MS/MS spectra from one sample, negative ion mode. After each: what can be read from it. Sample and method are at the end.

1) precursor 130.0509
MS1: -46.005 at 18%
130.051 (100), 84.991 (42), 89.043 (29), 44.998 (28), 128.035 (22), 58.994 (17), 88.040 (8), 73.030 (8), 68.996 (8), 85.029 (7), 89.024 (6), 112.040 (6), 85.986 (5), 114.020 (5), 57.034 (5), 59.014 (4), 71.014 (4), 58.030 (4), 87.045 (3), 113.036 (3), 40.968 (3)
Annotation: Composition C5H8NO3-; not identified further. Observed at 7.8 min. CE 30.

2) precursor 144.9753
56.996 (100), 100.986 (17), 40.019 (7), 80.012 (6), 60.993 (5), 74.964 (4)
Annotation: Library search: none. No confident formula. The spectrum may be mixed. Observed at 7.8 min. CE 30.

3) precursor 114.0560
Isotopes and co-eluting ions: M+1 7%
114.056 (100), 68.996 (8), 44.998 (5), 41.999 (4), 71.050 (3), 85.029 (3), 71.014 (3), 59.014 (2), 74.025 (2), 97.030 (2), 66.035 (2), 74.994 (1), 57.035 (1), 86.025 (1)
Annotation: Composition C5H8NO2-; not identified further. Estimated probability 1.00. Observed at 7.8 min. CE 30.
Annotated peaks: 41.999 = CNO- loss of C4H8O; 44.998 = CHO2- loss of C4H7N; 57.035 = C3H5O- loss of C2H3NO; 59.014 = C2H3O2- loss of C3H5N; 66.035 = C4H4N- loss of CH4O2; 71.014 = C3H3O2- loss of C2H5N; 71.050 = C4H7O- loss of HNCO; 74.025 = C2H4NO2- loss of C3H4; 85.029 = C4H5O2- loss of CH3N; 86.025 = C3H4NO2- loss of C2H4; 97.030 = C5H5O2- loss of NH3; 114.056 = C5H8NO2- (precursor)

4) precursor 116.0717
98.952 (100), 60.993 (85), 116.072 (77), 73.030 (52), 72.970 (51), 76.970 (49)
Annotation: Ion formula probably C5H10NO2-. Some main peaks are unassigned, so the spectrum may be mixed. The spectrum may be mixed. Observed at 7.8 min. CE 30.

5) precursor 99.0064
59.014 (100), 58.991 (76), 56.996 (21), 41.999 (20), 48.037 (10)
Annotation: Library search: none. No confident formula. Small ions: 59.014 C2H3O2-. The spectrum may be mixed. Observed at 7.8 min. CE 30.

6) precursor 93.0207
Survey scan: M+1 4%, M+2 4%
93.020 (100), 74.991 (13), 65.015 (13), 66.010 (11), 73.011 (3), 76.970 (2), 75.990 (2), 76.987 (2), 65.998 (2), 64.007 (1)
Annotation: Ion C3HN4-, likely [M-H]- of C3H2N4; structure open. Observed at 7.8 min. CE 30.

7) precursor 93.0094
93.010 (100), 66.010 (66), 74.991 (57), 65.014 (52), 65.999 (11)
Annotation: Ion C4HN2O-, likely [M-H]- of C4H2N2O; structure open. The spectrum may be mixed. Observed at 7.8 min. CE 30.

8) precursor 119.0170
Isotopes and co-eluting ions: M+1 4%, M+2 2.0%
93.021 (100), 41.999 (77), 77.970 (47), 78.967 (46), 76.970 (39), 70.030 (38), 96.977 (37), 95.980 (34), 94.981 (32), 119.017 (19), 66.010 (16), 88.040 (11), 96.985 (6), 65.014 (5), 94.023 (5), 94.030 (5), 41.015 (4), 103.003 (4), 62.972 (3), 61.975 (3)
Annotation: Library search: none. No confident formula. Mass differences fit C3H6 to 76.970. Observed at 7.8 min. CE 30.

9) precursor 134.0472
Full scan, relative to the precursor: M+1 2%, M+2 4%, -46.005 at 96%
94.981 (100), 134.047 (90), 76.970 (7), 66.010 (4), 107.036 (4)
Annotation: Composition C5H4N5-; not identified further. Some main peaks are unassigned, so the spectrum may be mixed. Observed at 7.8 min. CE 30.

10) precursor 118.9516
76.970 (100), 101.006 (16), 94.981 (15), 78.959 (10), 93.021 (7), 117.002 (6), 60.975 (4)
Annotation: Likely inorganic or metal-containing ion. Estimated probability 0.80. The spectrum may be mixed. Observed at 7.8 min. CE 30.

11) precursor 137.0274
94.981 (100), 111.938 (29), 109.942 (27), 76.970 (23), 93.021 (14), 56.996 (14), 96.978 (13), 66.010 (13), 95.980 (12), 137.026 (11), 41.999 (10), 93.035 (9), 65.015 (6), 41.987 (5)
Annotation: Likely inorganic or metal-containing ion. Estimated probability 0.80. The spectrum may be mixed. Observed at 7.8 min. CE 30.

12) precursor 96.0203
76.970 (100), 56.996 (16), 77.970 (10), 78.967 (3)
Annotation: Likely inorganic or metal-containing ion. This scan alone may not settle the call. Estimated probability 0.78. The spectrum may be mixed. Observed at 7.8 min. CE 30.

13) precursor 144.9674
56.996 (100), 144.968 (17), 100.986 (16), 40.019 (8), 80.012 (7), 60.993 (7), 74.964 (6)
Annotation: Ion formula probably C3HClF3O-. The call may need more than this one scan. Estimated probability 0.71. The spectrum may be mixed. Observed at 7.8 min. CE 30.
Annotated peaks: 56.996 = F3- loss of C3HClO; 74.964 = C2ClO- loss of CHF3; 144.968 = C3HClF3O- (precursor)
Chance of each structure for C3H2ClF3O [M-H]-: 3-chloro-1,1,1-trifluoropropan-2-one, O=C(CCl)C(F)(F)F, p=0.44; other, p=0.56

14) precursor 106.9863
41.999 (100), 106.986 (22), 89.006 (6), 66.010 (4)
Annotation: Ion formula probably C2N2NaO2-. Another ion of the same compound would help confirm this. Estimated probability 0.89. The spectrum may be mixed. Observed at 7.8 min. CE 30.
Annotated peaks: 41.999 = CNO- loss of CNNaO; 106.986 = C2N2NaO2- (precursor)

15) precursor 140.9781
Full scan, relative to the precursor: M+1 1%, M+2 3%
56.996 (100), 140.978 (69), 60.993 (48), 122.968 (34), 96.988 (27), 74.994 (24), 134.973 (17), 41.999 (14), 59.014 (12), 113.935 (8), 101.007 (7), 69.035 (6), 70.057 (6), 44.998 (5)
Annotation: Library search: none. No confident formula. Mass differences fit H2O to 122.968, CO2 to 96.988. Observed at 7.8 min. CE 30.

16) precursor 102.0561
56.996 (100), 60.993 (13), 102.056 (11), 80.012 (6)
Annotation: Ion C4H8NO2-, likely [M-H]- of C4H9NO2; structure open. Some main peaks are unassigned, so the spectrum may be mixed. Observed at 7.8 min. CE 30.

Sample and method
Mass spectrometer: Thermo Orbitrap Exploris 120
Run type: pooled QC
Run details: material: Tumor cells; chromatography: HILIC; ACQUITY UPLC BEH Amide (150 x 2.1 mm, 1.7 μm)
Dataset: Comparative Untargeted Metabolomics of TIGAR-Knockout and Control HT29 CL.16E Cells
